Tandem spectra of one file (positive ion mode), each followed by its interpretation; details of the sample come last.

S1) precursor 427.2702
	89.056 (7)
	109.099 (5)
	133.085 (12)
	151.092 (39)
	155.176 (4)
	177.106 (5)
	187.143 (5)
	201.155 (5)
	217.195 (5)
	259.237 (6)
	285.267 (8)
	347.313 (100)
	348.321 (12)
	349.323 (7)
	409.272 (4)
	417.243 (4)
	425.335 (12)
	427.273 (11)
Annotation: Likely 2-[2-(2-tetradecoxyethoxy)ethoxy]ethyl hydrogen sulfate, CCCCCCCCCCCCCCOCCOCCOCCOS(=O)(=O)O or a close isomer (C20H42O7S, [M+H]+). Class: Organic sulfuric acids and derivatives. Another ion of the same compound would help confirm this. Retention 421 s.
Fragment ions: m/z 133.085 C6H13O3+; m/z 217.195 C16H25+; m/z 347.313 C20H43O4+ (SO3 lost)

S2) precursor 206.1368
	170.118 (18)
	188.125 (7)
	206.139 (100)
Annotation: Ion formula probably C9H20NO4+. This scan alone may not settle the call. Retention 423 s.
Ranked candidates for C9H19NO4 [M+H]+: 0.12 Dexpanthenol, CC(C)(CO)C(O)C(=O)NCCCO; 0.10 2-(hydroxymethyl)-6-propylpiperidine-3,4,5-triol, CCCC1NC(CO)C(O)C(O)C1O; 0.08 CCCC(O)C1NC(CO)C(O)C1O; 0.05 2-propylazepane-3,4,5,6-tetrol, CCCC1NCC(O)C(O)C(O)C1O; 0.65 none of these
Fragment ions: m/z 170.118 C9H16NO2+ (2 H2O lost); m/z 206.139 C9H20NO4+ (precursor)

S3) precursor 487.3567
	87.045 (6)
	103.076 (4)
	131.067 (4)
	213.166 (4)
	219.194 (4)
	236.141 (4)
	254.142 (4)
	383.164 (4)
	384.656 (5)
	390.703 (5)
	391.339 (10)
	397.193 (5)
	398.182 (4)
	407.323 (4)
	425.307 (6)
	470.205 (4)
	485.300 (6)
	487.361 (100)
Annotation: Ion formula probably C25H52NaO7+. Another ion of the same compound would help confirm this. Retention 423 s.

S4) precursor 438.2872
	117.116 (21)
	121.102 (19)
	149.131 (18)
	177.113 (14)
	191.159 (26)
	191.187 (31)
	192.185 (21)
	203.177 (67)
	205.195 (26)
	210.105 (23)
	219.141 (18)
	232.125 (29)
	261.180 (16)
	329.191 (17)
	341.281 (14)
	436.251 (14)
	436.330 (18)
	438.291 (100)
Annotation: Small ions: 121.102 C9H13+. No confident formula. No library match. Retention 428 s.

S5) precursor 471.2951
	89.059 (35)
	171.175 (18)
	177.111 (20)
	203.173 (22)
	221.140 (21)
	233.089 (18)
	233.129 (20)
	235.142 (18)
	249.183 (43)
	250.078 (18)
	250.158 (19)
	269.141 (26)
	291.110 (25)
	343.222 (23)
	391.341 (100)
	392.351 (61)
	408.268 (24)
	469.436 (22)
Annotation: Ion formula C22H47O8S+; adduct and structure open. This scan alone may not settle the call. Retention 428 s.

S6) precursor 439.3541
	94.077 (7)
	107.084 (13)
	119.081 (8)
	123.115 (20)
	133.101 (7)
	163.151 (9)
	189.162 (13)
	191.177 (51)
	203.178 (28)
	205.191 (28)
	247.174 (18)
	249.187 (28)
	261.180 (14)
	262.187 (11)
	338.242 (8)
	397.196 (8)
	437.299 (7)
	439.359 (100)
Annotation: Ion formula C30H47O2+; adduct and structure open. Retention 429 s.

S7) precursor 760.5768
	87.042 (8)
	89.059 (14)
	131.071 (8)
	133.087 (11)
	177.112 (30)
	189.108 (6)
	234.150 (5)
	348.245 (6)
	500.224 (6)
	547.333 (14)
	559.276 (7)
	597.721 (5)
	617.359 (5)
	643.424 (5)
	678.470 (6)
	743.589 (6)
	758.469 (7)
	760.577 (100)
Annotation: Ion formula probably C38H82NO13+. Retention 430 s.

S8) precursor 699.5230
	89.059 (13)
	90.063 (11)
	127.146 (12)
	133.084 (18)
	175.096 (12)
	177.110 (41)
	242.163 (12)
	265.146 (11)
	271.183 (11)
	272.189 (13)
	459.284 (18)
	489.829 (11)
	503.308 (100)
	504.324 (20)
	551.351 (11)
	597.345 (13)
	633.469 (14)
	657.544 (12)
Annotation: Ion formula probably C36H75O12+. Another ion of the same compound would help confirm this. Retention 432 s.
Fragment ions: m/z 89.059 C4H9O2+; m/z 133.084 C6H13O3+; m/z 175.096 C8H15O4+; m/z 177.110 C8H17O4+; m/z 265.146 C15H21O4+; m/z 459.284 C20H43O11+; m/z 503.308 C22H47O12+

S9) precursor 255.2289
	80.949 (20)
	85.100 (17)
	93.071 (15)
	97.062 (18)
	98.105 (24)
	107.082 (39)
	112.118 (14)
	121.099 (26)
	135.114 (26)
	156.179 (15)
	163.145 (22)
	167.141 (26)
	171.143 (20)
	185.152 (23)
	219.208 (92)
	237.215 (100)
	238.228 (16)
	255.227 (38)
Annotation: Ion formula C16H31O2+; adduct and structure open. This scan alone may not settle the call. Retention 433 s.

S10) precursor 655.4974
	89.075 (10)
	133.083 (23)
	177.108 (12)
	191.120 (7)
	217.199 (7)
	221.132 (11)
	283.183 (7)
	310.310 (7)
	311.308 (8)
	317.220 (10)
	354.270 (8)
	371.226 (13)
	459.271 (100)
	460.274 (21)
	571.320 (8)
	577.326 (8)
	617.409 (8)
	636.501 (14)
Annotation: Ion formula probably C34H71O11+. This scan alone may not settle the call. Much of the strong signal is not assigned to this ion. Retention 433 s.

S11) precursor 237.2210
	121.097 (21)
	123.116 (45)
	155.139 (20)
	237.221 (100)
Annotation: Ion C16H29O+, likely [M+H]+ of C16H28O; structure open. Retention 435 s.
Ranked candidates for C16H28O [M+H]+: 0.41 Ambroxide, CC1(C)CCCC2(C)C1CCC1(C)OCCC12; 0.03 CC1(C)CC23CCC1C2(C)CCCC3(C)CO; 0.56 none of these
Fragment ions: m/z 123.116 C9H15+; m/z 237.221 C16H29O+ (precursor)

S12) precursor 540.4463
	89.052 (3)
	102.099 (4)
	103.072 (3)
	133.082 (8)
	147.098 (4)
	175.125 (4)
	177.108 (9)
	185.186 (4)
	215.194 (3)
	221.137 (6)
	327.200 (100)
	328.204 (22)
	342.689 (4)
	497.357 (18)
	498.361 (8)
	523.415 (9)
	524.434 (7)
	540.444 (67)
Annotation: Ion formula probably C28H62NO8+. Retention 436 s.
Ranked candidates for C28H58O8 [M+NH4]+: 0.44 CCCCCCCCCCCCCCOCCOCCOCCOCCOCCOCCOCCO; 0.56 none of these
Fragment ions: m/z 327.200 C14H31O8+; m/z 523.415 C28H59O8+ (NH3 lost); m/z 540.444 C28H62NO8+ (precursor)

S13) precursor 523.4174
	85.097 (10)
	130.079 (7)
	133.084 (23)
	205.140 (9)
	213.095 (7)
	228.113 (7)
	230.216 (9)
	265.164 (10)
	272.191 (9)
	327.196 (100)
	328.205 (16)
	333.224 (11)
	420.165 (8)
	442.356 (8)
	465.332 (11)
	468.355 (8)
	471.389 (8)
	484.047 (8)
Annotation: Ion formula C28H59O8+; adduct and structure open. This scan alone may not settle the call. Much of the strong signal is not assigned to this ion. Retention 438 s.

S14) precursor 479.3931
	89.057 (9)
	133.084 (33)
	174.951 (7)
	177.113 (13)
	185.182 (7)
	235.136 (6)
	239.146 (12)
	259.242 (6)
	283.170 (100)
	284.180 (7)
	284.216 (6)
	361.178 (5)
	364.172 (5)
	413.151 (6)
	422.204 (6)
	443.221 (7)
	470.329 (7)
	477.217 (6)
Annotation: Ion C26H55O7+, likely [M+H]+ of C26H54O7; structure open. Much of the strong signal is not assigned to this ion. Retention 438 s.

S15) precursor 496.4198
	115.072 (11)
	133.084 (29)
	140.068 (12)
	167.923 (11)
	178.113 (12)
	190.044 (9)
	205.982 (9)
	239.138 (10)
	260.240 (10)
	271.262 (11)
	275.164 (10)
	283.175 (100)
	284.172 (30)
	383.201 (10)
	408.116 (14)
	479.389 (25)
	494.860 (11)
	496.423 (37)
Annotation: Ion formula probably C26H58NO7+. Retention 439 s.
Fragment ions: m/z 260.240 C18H30N+; m/z 271.262 C17H35O2+; m/z 283.175 C12H27O7+; m/z 284.172 C11H26NO7+; m/z 479.389 C26H55O7+ (NH3 lost); m/z 496.423 C26H58NO7+ (precursor)

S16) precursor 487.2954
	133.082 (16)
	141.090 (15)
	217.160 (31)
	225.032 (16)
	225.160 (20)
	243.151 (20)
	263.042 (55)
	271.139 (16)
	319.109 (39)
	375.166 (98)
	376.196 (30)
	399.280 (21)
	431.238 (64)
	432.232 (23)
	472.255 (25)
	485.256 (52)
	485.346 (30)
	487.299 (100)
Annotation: Ion formula probably C29H44O4P+. Much of the strong signal is not assigned to this ion. Retention 439 s.

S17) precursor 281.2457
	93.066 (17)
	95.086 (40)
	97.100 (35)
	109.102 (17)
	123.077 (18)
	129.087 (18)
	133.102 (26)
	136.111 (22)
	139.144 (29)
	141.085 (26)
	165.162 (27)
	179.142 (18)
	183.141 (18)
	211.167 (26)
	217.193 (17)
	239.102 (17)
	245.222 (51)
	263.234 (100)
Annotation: Ion formula C18H33O2+; adduct and structure open. Retention 441 s.

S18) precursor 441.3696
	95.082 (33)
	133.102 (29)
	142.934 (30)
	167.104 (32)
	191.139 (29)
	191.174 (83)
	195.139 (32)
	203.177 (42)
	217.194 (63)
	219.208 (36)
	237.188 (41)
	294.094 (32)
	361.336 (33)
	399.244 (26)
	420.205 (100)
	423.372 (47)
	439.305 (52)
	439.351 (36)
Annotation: Ion formula probably C30H49O2+. This scan alone may not settle the call. Retention 441 s.

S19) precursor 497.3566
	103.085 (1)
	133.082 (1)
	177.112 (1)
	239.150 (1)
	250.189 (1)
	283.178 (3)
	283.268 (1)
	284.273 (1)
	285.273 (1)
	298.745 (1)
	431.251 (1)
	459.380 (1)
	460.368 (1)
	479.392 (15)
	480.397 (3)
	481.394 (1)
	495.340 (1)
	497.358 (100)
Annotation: Ion formula probably C30H50NaO4+. Another ion of the same compound would help confirm this. Retention 442 s.

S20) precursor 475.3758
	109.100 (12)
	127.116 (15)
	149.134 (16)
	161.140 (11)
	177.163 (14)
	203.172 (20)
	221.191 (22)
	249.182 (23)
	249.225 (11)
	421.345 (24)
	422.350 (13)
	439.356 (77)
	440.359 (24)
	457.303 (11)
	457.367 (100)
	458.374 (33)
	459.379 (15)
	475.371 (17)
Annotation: Ion formula probably C30H51O4+. Retention 443 s.
Fragment ions: m/z 109.100 C8H13+; m/z 149.134 C11H17+; m/z 177.163 C13H21+; m/z 221.191 C15H25O+; m/z 249.182 C16H25O2+; m/z 421.345 C30H45O+ (3 H2O lost); m/z 439.356 C30H47O2+ (2 H2O lost); m/z 457.367 C30H49O3+ (H2O lost)

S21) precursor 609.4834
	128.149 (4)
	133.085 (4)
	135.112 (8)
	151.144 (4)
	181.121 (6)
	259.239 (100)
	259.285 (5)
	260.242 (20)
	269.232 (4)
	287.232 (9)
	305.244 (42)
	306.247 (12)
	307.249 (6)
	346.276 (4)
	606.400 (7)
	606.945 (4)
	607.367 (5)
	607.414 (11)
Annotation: Ion formula probably C40H65O4+. This scan alone may not settle the call. Retention 443 s.
Fragment ions: m/z 181.121 C11H17O2+; m/z 259.239 C19H31+; m/z 305.244 C20H33O2+

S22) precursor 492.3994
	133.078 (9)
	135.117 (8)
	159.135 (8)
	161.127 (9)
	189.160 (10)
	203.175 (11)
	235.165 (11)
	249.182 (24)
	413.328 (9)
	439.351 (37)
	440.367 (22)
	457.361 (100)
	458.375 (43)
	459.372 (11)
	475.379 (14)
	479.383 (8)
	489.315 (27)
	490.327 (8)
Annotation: Ion formula probably C30H54NO4+. This scan alone may not settle the call. Retention 443 s.

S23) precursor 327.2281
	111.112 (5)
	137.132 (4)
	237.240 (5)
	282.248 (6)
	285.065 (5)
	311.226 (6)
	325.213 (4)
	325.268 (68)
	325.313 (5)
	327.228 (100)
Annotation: Ion formula probably C20H32NaO2+. Another ion of the same compound would help confirm this. Retention 447 s.

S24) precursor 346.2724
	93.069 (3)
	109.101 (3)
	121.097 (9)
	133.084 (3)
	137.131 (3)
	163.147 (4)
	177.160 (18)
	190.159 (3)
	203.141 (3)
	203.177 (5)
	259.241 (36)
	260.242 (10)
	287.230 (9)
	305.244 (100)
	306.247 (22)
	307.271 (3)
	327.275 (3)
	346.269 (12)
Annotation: Ion formula probably C22H36NO2+. Retention 447 s.
Fragment ions: m/z 163.147 C12H19+; m/z 203.177 C15H23+; m/z 259.241 C19H31+ (C3H5NO2 lost); m/z 305.244 C20H33O2+ (C2H3N lost)

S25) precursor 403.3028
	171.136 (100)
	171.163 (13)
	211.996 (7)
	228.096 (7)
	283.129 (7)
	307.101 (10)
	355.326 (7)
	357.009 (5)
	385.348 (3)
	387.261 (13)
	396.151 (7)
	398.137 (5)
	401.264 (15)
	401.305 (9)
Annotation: Ion formula probably C22H43O6+. This scan alone may not settle the call. Retention 448 s.
Ranked candidates for C22H42O6 [M+H]+: 0.11 Triethylene glycol bis(2-ethylhexanoate), CCCCC(CC)C(=O)OCCOCCOCCOC(=O)C(CC)CCCC; 0.89 none of these
Fragment ions: m/z 171.136 C10H19O2+

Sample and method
Source: Homo sapiens
Instrument: maXis
Preparation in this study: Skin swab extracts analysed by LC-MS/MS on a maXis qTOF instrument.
Material: skin swab extract
Study: skin swabs
Tags: skin swabs, lesions
